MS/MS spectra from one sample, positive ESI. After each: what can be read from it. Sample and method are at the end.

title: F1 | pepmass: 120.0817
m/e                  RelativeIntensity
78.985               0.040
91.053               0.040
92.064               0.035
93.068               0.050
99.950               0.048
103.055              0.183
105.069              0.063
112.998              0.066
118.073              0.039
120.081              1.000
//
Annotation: Composition C8H10N+; not identified further. Observed at 178 s.

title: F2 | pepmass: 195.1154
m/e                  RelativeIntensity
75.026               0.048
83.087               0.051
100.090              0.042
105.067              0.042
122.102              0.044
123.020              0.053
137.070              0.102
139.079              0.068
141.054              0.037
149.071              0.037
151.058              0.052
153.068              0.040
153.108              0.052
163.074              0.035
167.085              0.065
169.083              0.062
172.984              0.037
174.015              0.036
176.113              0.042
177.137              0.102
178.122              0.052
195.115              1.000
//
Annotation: Mass differences fit C2H4 to 167.085, C3H6 to 153.068. Observed at 179 s.

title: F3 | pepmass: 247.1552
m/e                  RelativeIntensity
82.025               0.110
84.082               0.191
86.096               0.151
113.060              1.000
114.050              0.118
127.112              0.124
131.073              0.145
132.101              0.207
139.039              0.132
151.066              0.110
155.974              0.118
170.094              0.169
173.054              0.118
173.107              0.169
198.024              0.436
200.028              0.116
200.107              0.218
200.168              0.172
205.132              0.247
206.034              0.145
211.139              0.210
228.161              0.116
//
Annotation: Fragments with one fitting formula: 173.107 C11H13N2+, 113.060 C6H9O2+, 86.096 C5H12N+. Commonly read as 86.096 (leucine or isoleucine immonium), though other structures fit. Observed at 181 s.

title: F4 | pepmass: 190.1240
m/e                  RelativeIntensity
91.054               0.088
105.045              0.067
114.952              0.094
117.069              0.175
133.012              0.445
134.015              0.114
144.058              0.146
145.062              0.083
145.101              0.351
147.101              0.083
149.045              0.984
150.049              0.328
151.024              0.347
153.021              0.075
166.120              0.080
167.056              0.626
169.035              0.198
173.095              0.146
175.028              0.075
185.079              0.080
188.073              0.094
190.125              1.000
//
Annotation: Fragments with one fitting formula: 145.101 C11H13+, 91.054 C7H7+. Observed at 190 s.

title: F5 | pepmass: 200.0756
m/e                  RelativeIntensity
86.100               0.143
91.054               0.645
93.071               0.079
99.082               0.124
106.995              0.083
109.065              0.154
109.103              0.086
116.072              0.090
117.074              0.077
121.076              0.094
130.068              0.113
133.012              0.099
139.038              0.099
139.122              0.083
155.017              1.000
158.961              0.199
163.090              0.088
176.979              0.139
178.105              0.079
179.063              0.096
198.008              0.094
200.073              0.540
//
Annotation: Tentative composition C9H14NO2S+. Likely class: Benzene and substituted derivatives. Observed at 191 s.
Possible structures for C9H13NO2S [M+H]+ (probability): N-Ethyl-o-toluenesulfonamide, CCNS(=O)(=O)c1ccccc1C (0.10) | Ethyl tosylamide, CCNS(=O)(=O)c1ccc(C)cc1 (0.05) | N1,N1,4-trimethylbenzene-1-sulfonamide, Cc1ccc(S(=O)(=O)N(C)C)cc1 (0.03) | not listed (0.82)
Assigned peaks: 91.054: C7H7+ | 93.071: C7H9+ | 109.065: C7H9O+ loss of C2H5NOS | 117.074: C6H13S+ loss of C3HNO2 | 130.068: C6H12NS+ loss of C3H2O2 | 133.012: C8H5S+ loss of CH9NO2 | 155.017: C7H7O2S+ loss of C2H7N | 200.073: C9H14NO2S+ (precursor)

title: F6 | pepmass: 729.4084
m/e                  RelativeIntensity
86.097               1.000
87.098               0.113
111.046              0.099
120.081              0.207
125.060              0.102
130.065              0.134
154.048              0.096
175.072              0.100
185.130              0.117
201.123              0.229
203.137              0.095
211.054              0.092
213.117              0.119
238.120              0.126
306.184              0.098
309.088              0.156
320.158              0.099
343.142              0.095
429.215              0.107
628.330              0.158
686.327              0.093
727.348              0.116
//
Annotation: Fragments with one fitting formula: 130.065 C9H8N+, 120.081 C8H10N+, 86.097 C5H12N+. Commonly read as 120.081 (phenylalanine immonium), 86.097 (leucine or isoleucine immonium), though other structures fit. Observed at 191 s.

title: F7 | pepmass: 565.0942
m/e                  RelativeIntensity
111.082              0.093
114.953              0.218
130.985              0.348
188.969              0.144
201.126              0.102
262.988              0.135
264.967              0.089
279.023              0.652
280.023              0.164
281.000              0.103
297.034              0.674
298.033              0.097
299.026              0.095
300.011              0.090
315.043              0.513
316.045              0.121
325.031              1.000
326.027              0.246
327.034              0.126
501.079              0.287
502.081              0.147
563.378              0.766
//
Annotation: Mass differences fit CH2O2 + H2O to 501.079. Observed at 222 s.

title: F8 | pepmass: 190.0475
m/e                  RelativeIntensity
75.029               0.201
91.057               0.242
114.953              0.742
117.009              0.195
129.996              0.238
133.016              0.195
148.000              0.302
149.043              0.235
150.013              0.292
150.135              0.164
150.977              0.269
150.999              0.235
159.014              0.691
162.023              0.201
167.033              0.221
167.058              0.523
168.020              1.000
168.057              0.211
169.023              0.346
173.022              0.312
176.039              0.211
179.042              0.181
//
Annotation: Mass differences fit NH3 to 173.022, C3H6 to 148.000. Observed at 233 s.

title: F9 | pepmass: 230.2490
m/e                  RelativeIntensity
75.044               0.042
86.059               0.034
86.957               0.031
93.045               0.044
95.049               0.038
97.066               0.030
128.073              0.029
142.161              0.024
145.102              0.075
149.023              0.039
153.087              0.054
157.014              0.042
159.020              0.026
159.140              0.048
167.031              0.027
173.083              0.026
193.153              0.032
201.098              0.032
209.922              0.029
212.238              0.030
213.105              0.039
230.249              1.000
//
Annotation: Mass differences fit H2O to 212.238. Observed at 236 s.

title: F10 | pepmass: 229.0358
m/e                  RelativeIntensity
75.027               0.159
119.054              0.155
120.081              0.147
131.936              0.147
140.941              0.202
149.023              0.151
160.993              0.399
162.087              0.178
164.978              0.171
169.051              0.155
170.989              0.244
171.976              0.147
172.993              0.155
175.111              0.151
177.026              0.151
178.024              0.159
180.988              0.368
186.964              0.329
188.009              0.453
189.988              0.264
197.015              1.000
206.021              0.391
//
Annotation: Not annotated. Observed at 245 s.

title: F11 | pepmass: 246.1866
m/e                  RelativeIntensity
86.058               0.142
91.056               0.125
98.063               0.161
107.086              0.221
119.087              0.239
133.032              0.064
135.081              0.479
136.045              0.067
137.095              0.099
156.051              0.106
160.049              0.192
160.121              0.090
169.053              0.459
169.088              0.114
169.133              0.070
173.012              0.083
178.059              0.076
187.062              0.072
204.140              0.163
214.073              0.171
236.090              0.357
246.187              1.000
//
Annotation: Tentative composition C16H24NO+. Observed at 248 s.

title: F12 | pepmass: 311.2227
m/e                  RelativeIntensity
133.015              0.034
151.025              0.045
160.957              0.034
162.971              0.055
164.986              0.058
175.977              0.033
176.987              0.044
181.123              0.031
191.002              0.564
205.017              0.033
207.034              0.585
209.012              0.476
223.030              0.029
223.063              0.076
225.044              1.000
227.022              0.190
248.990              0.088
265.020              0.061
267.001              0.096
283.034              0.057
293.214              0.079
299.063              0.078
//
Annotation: Likely siloxane background ion. Observed at 277 s.

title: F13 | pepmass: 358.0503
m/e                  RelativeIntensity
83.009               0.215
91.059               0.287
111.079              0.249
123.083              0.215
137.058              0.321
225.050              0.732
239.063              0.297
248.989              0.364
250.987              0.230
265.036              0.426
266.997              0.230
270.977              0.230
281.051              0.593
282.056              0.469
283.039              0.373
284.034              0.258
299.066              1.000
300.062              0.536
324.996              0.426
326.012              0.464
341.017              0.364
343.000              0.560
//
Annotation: Tentative composition C16H12N3O5S+. Observed at 288 s.

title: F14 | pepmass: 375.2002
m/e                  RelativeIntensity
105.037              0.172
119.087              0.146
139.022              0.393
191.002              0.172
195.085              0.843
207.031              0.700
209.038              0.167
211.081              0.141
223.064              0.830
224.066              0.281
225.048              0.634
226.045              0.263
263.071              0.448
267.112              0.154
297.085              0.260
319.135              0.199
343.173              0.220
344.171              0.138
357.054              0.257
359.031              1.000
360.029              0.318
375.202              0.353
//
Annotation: Tentative composition C22H31O3S+. The call may need more than this one scan. Some main peaks are unassigned, so the spectrum may be mixed. Observed at 288 s.

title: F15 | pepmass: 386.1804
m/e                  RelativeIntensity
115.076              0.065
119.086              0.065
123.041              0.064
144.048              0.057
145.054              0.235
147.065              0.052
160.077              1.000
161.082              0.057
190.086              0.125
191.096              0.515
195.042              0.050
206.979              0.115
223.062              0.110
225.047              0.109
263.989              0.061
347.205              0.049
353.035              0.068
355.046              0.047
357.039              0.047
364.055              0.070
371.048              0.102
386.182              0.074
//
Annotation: Fragments with one fitting formula: 119.086 C9H11+, 115.076 C6H11O2+. Observed at 298 s.

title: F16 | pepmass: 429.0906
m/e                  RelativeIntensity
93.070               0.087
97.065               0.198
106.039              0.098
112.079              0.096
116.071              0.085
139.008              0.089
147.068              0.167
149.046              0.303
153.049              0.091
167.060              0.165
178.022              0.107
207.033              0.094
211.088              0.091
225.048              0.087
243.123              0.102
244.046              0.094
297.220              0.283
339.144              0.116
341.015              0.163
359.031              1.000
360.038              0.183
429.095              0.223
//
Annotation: Fragments with one fitting formula: 116.071 C5H10NO2+, 93.070 C7H9+. Observed at 298 s.

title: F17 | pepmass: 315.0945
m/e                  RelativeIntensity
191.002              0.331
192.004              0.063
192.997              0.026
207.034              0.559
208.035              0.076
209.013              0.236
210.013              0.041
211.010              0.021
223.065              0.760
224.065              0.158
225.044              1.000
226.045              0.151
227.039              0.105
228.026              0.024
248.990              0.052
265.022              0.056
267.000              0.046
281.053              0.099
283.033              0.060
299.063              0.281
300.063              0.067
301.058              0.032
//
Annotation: Likely siloxane background ion. Observed at 301 s.

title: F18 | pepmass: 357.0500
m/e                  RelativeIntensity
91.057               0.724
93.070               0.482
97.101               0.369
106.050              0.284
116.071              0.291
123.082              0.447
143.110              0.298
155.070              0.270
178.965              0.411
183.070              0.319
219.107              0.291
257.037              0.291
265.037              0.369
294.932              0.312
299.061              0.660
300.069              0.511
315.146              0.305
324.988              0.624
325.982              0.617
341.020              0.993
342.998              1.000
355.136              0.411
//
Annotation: Fragments with one fitting formula: 123.082 C8H11O+, 116.071 C5H10NO2+, 106.050 C3H8NO3+, 97.101 C7H13+, 93.070 C7H9+. Observed at 308 s.

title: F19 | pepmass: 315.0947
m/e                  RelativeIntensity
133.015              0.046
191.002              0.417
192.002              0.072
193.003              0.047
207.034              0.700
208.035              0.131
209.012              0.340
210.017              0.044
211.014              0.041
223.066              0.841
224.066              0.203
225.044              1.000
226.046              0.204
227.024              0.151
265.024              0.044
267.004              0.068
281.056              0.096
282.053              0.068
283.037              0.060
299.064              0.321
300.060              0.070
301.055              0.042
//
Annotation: Likely siloxane background ion. Observed at 334 s.

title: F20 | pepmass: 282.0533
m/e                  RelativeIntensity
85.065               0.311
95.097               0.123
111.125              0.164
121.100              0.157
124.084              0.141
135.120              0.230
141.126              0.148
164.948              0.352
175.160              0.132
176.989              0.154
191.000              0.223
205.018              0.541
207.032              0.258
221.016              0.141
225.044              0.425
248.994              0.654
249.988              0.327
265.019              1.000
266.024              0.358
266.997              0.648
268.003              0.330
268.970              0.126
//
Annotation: Fragments with one fitting formula: 85.065 C5H9O+. Observed at 342 s.

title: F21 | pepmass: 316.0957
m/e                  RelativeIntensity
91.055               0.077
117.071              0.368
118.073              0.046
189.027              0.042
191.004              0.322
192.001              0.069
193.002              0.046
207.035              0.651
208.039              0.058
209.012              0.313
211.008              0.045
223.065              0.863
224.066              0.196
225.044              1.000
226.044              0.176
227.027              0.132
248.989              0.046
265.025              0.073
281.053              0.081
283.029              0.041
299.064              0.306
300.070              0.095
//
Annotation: Likely siloxane background ion. Observed at 355 s.

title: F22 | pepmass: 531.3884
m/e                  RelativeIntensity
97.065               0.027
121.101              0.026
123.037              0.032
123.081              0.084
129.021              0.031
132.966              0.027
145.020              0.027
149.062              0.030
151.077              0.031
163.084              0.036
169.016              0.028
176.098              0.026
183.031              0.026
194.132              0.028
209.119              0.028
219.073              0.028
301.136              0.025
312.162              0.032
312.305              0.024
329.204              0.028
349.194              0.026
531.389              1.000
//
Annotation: Fragments with one fitting formula: 123.081 C8H11O+, 121.101 C9H13+. Observed at 365 s.

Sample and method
Organism or sample type: Eggerthella lenta
Mass spectrometer: maXis
Preparation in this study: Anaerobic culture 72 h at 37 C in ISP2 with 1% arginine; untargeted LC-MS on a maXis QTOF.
This injection: method: maXis; medium: ISP2 with 1% arginine; setting: anaerobic, 37 C; strain: DSM2243DSMZ; time: 72 h
Title: UCSF E lenta cultures of 30 isolates
Accession: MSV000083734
